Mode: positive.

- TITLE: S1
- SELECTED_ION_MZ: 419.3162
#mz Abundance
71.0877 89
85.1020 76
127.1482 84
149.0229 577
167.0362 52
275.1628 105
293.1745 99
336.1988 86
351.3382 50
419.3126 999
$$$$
Small ions: 127.1482 C9H19+, 85.1020 C6H13+. Tentative formulas, best first: C26H43O4+ (43% of fragment height). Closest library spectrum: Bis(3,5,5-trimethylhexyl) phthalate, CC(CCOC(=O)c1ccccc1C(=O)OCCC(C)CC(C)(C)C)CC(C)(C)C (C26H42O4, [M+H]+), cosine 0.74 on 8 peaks; too weak to name it. Retention time: 4.3 min.

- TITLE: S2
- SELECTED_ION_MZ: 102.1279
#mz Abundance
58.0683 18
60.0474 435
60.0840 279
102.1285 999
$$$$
Best ion formula, uncertain: C6H16N+. Retention time: 1.2 min.

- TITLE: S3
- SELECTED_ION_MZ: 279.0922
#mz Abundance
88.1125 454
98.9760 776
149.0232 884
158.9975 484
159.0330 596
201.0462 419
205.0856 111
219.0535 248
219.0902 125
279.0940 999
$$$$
The ion is C18H16OP+. Some main peaks are unassigned, so the spectrum may be mixed. Retention time: 7.8 min.

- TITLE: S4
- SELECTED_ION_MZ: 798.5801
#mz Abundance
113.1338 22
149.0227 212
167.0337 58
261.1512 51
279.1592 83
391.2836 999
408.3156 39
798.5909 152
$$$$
Best ion formula, uncertain: C48H81NO6P+. Another ion of the same compound would help confirm this. Retention time: 6.6 min.

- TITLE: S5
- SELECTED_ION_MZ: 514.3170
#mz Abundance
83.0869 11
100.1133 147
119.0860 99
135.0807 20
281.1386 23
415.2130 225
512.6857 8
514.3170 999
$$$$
Small ions: 135.0807 C9H11O+, 119.0860 C9H11+. No confident formula. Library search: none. Retention time: 0.8 min.

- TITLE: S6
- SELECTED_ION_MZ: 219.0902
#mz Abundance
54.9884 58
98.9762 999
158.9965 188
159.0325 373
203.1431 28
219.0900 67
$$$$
Reads as metal adduct ion. Retention time: 18.3 min.

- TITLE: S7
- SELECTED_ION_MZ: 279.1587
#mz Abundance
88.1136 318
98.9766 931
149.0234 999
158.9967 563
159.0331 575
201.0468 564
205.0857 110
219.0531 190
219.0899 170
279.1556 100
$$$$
Probably not a sample metabolite as such: calcium adduct ion, CaC10H27N2O4+. Retention time: 3.5 min.

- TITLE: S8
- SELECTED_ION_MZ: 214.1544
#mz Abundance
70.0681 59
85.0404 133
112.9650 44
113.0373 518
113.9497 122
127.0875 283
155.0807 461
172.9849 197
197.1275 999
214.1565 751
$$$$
Best ion formula, uncertain: C10H20N3O2+. This scan alone may not settle the call. Retention time: 1.3 min.

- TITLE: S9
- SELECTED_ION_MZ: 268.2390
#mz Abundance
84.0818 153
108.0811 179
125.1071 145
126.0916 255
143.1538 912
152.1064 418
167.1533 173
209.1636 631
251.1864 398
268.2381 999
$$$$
Small ions: 143.1538 C8H19N2+, 126.0916 C7H12NO+, 125.1071 C7H13N2+, 108.0811 C7H10N+. No confident formula. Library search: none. Retention time: 17.9 min.

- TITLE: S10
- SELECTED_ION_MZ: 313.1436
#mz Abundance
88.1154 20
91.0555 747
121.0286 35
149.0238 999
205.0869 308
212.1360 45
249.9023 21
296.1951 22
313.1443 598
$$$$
Likely Benzyl butyl phthalate, CCCCOC(=O)c1ccccc1C(=O)OCc1ccccc1 or a close isomer (C19H20O4, [M+H]+). Likely class: Benzene and substituted derivatives. This scan alone may not settle the call. Retention time: 17.9 min.
Structure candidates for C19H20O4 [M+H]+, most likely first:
  80% Benzyl butyl phthalate, CCCCOC(=O)c1ccccc1C(=O)OCc1ccccc1
  20% not listed
Peaks:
  m/z 313.1443 C19H21O4+ (precursor)
  m/z 205.0869 C12H13O3+
  m/z 149.0238 C8H5O3+

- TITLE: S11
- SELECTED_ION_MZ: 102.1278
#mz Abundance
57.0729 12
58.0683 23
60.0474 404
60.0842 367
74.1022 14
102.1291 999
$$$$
Best ion formula, uncertain: C6H16N+. Retention time: 6.6 min.

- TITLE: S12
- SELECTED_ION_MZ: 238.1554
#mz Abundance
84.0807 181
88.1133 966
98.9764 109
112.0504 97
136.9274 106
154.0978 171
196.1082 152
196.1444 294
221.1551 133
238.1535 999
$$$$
Mass differences fit C2H2O to 196.1444, C3H6 to 196.1082. Small ions: 112.0504 C4H6N3O+, 84.0807 C5H10N+. Commonly read as 84.0807 (lysine or pipecolate immonium), though other structures fit. No confident formula. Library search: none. Retention time: 18.3 min.

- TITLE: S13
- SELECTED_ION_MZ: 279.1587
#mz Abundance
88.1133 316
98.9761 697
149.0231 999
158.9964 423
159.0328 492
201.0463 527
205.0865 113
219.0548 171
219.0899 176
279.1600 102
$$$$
Probably not a sample metabolite as such: calcium adduct ion, CaC10H27N2O4+. Retention time: 6.5 min.

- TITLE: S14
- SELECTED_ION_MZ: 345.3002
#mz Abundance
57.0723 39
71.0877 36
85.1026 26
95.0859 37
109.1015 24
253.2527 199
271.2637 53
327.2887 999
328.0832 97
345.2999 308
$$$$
A weak lead: MG 17:0, C20H40O4, [M+H]+. Retention time: 3.1 min.
Peaks:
  m/z 345.2999 C20H41O4+ (precursor)
  m/z 327.2887 C20H39O3+
  m/z 271.2637 C17H35O2+
  m/z 253.2527 C17H33O+

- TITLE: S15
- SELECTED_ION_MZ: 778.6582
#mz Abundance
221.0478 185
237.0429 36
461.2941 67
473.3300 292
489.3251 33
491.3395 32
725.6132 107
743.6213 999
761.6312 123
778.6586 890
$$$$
Mass differences fit NH3 to 761.6312, H2O + NH3 to 743.6213. No confident formula. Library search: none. Retention time: 8.9 min.

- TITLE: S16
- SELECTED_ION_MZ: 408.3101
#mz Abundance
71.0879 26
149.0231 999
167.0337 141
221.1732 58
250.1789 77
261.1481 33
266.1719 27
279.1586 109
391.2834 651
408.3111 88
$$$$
Likely formula C24H38O4 ([M+NH4]+, ion C24H42NO4+). Likely class: Benzene and substituted derivatives. Retention time: 3.2 min.
Structure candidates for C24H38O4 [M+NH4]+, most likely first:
  30% Bis(2-ethylhexyl) terephthalate, CCCCC(CC)COC(=O)c1ccc(C(=O)OCC(CC)CCCC)cc1
  9% bis(2-ethylhexyl) benzene-1,3-dicarboxylate, CCCCC(CC)COC(=O)c1cccc(C(=O)OCC(CC)CCCC)c1
  6% dioctyl benzene-1,4-dicarboxylate, CCCCCCCCOC(=O)c1ccc(C(=O)OCCCCCCCC)cc1
  4% bis(6-methylheptyl) benzene-1,3-dicarboxylate, CC(C)CCCCCOC(=O)c1cccc(C(=O)OCCCCCC(C)C)c1
  4% dioctyl benzene-1,3-dicarboxylate, CCCCCCCCOC(=O)c1cccc(C(=O)OCCCCCCCC)c1
  47% not listed
Peaks:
  m/z 408.3111 C24H42NO4+ (precursor)
  m/z 391.2834 C24H39O4+
  m/z 279.1586 C16H23O4+
  m/z 167.0337 C8H7O4+
  m/z 149.0231 C8H5O3+

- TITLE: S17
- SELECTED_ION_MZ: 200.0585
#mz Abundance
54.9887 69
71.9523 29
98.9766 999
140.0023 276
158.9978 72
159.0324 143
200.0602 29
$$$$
Probably not a sample metabolite as such: calcium adduct ion, CaC7H14NO3+. Retention time: 0.9 min.

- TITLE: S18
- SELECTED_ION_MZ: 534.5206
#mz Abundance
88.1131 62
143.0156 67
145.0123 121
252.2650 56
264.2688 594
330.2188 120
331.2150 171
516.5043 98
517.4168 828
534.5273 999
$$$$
Best ion formula, uncertain: C35H68NO2+. This scan alone may not settle the call. Retention time: 7.3 min.

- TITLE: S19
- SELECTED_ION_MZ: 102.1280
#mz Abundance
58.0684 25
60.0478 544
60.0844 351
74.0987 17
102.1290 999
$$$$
Best ion formula, uncertain: C6H16N+. Retention time: 7.5 min.

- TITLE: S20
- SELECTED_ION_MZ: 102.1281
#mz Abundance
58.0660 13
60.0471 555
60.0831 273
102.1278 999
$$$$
Best ion formula, uncertain: C6H16N+. Retention time: 0.8 min.

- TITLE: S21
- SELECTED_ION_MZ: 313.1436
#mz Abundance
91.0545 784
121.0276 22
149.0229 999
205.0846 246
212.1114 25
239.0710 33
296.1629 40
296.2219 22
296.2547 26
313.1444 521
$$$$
Likely Benzyl butyl phthalate, CCCCOC(=O)c1ccccc1C(=O)OCc1ccccc1 or a close isomer (C19H20O4, [M+H]+). Likely class: Benzene and substituted derivatives. Retention time: 1.1 min.
Structure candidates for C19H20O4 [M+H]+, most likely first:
  45% Benzyl butyl phthalate, CCCCOC(=O)c1ccccc1C(=O)OCc1ccccc1
  55% not listed
Peaks:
  m/z 313.1444 C19H21O4+ (precursor)
  m/z 149.0229 C8H5O3+
  m/z 91.0545 C7H7+

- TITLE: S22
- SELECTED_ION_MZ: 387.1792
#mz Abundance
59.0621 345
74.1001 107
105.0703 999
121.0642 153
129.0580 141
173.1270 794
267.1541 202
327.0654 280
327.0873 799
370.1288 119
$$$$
Best ion formula, uncertain: C22H27O6+. Retention time: 0.9 min.

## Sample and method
Run details: material: lipid standards; run type: standard; method: reversed-phase LC-MS, positive mode, QTOF
Dataset: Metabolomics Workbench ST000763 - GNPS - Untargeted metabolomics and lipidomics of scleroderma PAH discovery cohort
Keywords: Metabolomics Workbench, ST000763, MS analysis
